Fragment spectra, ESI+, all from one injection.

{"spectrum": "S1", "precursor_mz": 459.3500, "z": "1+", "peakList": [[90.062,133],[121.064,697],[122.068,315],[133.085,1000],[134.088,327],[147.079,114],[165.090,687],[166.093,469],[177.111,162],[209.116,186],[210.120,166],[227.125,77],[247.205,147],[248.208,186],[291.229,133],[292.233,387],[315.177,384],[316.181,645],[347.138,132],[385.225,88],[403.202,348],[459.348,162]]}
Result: Fragments with one fitting formula: 133.085 C6H13O3+, 121.064 C8H9O+. Formula: undetermined. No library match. RT 997 s.

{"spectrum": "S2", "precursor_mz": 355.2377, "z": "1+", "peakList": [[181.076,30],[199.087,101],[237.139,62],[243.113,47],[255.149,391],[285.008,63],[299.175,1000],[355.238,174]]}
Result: Likely calcium adduct ion: CaC18H37NO3+. RT 1000 s.

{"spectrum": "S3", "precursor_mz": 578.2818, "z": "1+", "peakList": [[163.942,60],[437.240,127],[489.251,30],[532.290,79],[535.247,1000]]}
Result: Composition C28H46NNaO8P+; not identified further. A better scan would help confirm this. RT 1004 s.

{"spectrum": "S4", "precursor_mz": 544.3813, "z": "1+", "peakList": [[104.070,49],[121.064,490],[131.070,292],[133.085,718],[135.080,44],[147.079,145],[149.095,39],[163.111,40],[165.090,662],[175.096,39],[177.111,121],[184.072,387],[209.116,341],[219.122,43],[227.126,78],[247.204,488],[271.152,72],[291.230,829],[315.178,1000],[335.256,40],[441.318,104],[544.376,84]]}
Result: Tentative formulas, best first: C29H54NO8+ 0.81. Under C29H54NO8+: peaks explained: 441.318 C25H45O6+, 335.256 C21H35O3+, 315.178 C16H27O6+, 291.230 C19H31O2+, 271.152 C14H23O5+, 247.204 C17H27O+, 227.126 C12H19O4+, 219.122 C10H19O5+, 209.116 C12H17O3+, 165.090 C10H13O2+, 147.079 C10H11O+, 135.080 C9H11O+, 131.070 C6H11O3+, 121.064 C8H9O+. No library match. RT 1005 s.

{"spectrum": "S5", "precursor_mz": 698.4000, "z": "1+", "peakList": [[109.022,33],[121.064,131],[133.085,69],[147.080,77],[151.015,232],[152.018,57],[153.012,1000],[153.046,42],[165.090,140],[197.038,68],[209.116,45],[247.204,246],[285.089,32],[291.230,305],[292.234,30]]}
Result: Fragments with one fitting formula: 133.085 C6H13O3+, 121.064 C8H9O+. Formula: undetermined. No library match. RT 1006 s.

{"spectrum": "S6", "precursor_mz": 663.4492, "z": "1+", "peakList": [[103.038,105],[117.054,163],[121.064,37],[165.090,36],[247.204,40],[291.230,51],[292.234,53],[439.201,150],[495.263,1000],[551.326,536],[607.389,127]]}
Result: [M+H]+ of C42H63O4P; probably Tris(2,4-di-tert-butylphenyl)phosphate, CC(C)(C)c1ccc(OP(=O)(Oc2ccc(C(C)(C)C)cc2C(C)(C)C)Oc2ccc(C(C)(C)C)cc2C(C)(C)C)c(C(C)(C)C)c1 or a near isomer. RT 1006 s.
Ranked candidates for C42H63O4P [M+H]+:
Tris(2,4-di-tert-butylphenyl)phosphate, CC(C)(C)c1ccc(OP(=O)(Oc2ccc(C(C)(C)C)cc2C(C)(C)C)Oc2ccc(C(C)(C)C)cc2C(C)(C)C)c(C(C)(C)C)c1: 0.39
tris(3,5-ditert-butylphenyl) phosphate, CC(C)(C)c1cc(OP(=O)(Oc2cc(C(C)(C)C)cc(C(C)(C)C)c2)Oc2cc(C(C)(C)C)cc(C(C)(C)C)c2)cc(C(C)(C)C)c1: 0.04
other: 0.57
Peak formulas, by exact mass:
439.201 = C26H32O4P+
495.263 = C30H40O4P+
551.326 = C34H48O4P+
607.389 = C38H56O4P+

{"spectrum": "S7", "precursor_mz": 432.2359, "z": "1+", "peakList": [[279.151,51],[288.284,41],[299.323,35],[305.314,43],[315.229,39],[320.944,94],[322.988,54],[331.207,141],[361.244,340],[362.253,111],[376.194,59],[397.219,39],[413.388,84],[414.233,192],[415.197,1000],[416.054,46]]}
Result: Best ion formula, uncertain: C24H34NO6+. A better scan would help confirm this. RT 1010 s.

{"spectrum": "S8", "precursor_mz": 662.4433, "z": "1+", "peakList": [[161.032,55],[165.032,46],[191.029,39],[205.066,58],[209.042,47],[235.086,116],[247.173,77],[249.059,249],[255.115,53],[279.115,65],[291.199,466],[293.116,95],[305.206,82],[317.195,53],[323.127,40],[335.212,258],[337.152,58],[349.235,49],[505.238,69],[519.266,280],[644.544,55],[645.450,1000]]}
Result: Composition C34H64NO11+; not identified further. A better scan would help confirm this. RT 1014 s.

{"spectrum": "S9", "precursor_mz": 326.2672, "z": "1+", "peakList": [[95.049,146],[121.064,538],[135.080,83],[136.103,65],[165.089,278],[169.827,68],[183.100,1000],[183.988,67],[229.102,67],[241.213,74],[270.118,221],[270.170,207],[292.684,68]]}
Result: Best ion formula, uncertain: C19H36NO3+. RT 1022 s.
Ranked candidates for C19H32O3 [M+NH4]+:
2-[2-(4-nonylphenoxy)ethoxy]ethanol, CCCCCCCCCc1ccc(OCCOCCO)cc1: 0.28
other: 0.72
Peak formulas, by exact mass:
95.049 = C6H7O+
121.064 = C8H9O+
135.080 = C9H11O+
165.089 = C10H13O2+
183.100 = C10H15O3+

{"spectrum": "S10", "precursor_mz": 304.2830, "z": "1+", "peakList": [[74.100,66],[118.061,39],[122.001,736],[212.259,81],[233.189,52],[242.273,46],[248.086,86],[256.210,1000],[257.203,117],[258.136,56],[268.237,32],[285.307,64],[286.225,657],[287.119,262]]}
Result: Composition C17H38NO3+; not identified further. A better scan would help confirm this. Some main peaks are unassigned, so the spectrum may be mixed. RT 1023 s.

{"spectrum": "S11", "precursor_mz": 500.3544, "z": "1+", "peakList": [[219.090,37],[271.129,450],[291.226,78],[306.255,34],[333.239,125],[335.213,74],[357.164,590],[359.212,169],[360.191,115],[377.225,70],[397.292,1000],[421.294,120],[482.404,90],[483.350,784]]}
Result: Best ion formula, uncertain: C27H50NO7+. A better scan would help confirm this. Some main peaks are unassigned, so the spectrum may be mixed. RT 1031 s.

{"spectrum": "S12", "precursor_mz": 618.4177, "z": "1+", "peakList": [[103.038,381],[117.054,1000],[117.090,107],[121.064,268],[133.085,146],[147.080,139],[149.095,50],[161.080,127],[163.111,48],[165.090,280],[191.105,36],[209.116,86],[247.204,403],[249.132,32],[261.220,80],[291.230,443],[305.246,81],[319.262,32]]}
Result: [M+NH4]+ of C32H56O10; a weak lead is CCCCCCCCCc1ccc(OCCOCCOCCOCCOCCOCCOCCOCC(=O)OC)cc1 or something close to it. RT 1035 s.
Ranked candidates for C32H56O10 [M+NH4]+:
CCCCCCCCCc1ccc(OCCOCCOCCOCCOCCOCCOCCOCC(=O)OC)cc1: 0.35
CCCCCCCCCc1ccc(OCCOCCOCCOCCOCCOCCOCCOCCC(=O)O)cc1: 0.23
other: 0.42
Peak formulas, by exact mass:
103.038 = C4H7O3+
117.054 = C5H9O3+
117.090 = C6H13O2+
121.064 = C8H9O+
133.085 = C6H13O3+
147.080 = C10H11O+
149.095 = C10H13O+
161.080 = C7H13O4+
163.111 = C11H15O+
165.090 = C10H13O2+
209.116 = C12H17O3+
247.204 = C17H27O+
261.220 = C18H29O+
291.230 = C19H31O2+
305.246 = C20H33O2+

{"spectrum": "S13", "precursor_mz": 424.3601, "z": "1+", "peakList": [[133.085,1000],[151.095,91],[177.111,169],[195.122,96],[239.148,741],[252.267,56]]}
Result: [M+NH4]+ of C22H46O6; probably Laureth-5, CCCCCCCCCCCCOCCOCCOCCOCCOCCO or a near isomer. Likely class: Organooxygen compounds. RT 1036 s.
Ranked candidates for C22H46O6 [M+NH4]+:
Laureth-5, CCCCCCCCCCCCOCCOCCOCCOCCOCCO: 0.43
CCCCCCCCCCC(C)OCCOCCOCCOCCOCCO: 0.17
CCCCCCCCCC(CC)OCCOCCOCCOCCOCCO: 0.04
CCCCCCCC(CCCC)OCCOCCOCCOCCOCCO: 0.03
other: 0.33
Peak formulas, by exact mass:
151.095 = C6H15O4+
195.122 = C8H19O5+
239.148 = C10H23O6+

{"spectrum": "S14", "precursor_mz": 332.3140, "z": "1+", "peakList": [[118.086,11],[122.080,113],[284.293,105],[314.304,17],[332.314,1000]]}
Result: Best ion formula, uncertain: C19H42NO3+. RT 1038 s.
Peak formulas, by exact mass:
118.086 = C5H12NO2+
122.080 = C4H12NO3+
284.293 = C18H38NO+
314.304 = C19H40NO2+
332.314 = precursor

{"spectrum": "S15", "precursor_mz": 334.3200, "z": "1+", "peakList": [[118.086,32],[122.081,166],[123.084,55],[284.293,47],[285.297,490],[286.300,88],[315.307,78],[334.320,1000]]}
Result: Fragments with one fitting formula: 122.081 C4H12NO3+, 118.086 C5H12NO2+. Formula: undetermined. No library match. RT 1041 s.

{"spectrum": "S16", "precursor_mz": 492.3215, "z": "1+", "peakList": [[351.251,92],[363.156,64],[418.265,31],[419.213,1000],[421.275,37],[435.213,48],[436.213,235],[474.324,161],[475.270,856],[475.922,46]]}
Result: Best ion formula, uncertain: C28H47NO4P+. A better scan would help confirm this. Some main peaks are unassigned, so the spectrum may be mixed. RT 1046 s.

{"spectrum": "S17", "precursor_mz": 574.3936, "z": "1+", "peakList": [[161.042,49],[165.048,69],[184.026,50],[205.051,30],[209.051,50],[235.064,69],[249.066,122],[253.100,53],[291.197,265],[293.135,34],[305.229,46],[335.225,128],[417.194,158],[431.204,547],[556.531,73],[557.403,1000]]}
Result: Best ion formula, uncertain: C30H56NO9+. A better scan would help confirm this. Some main peaks are unassigned, so the spectrum may be mixed. RT 1058 s.

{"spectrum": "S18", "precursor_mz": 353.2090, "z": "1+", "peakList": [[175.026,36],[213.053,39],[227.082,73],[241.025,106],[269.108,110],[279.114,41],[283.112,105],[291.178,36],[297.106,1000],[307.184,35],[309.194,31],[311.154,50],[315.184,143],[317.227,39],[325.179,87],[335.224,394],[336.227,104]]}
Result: Best ion formula, uncertain: C23H29O3+. Another ion of the same compound would help confirm this. Some main peaks are unassigned, so the spectrum may be mixed. RT 1062 s.

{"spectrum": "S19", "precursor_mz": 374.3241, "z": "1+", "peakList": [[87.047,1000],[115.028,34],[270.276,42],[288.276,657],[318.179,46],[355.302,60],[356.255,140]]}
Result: Best ion formula, uncertain: C21H44NO4+. A better scan would help confirm this. Some main peaks are unassigned, so the spectrum may be mixed. RT 1068 s.

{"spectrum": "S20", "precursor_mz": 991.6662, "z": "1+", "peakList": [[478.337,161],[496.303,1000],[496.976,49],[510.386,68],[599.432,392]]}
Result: Best ion formula, uncertain: C48H101N2O14P2+. RT 1072 s.
Peak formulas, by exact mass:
478.337 = C27H46N2O5+•
599.432 = C30H63O11+

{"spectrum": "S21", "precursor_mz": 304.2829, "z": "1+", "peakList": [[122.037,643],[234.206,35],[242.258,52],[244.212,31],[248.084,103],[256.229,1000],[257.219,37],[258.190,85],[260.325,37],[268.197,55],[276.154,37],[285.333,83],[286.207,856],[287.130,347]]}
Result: Best ion formula, uncertain: C17H38NO3+. A better scan would help confirm this. RT 1084 s.

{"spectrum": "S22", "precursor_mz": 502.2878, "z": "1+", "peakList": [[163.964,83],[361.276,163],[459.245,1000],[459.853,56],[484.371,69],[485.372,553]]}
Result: Likely the lipid LPE 18:1 (C23H46NO7P, [M+Na]+). RT 1093 s.
Peak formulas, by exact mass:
459.245 = C21H41NaO7P+

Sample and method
Sample origin: Homo sapiens
Acquired on: LTQ Orbitrap Velos
Preparation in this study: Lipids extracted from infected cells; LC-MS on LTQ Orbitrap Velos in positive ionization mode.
Time: 36 h post-infection
Method: lipidomics, positive ionization, LTQ Orbitrap Velos
Dose: MOI 5
Strain: 2B4
Material: cells
Treatment: mock infection
Study: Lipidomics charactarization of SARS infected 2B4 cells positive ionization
Keywords: proteomics
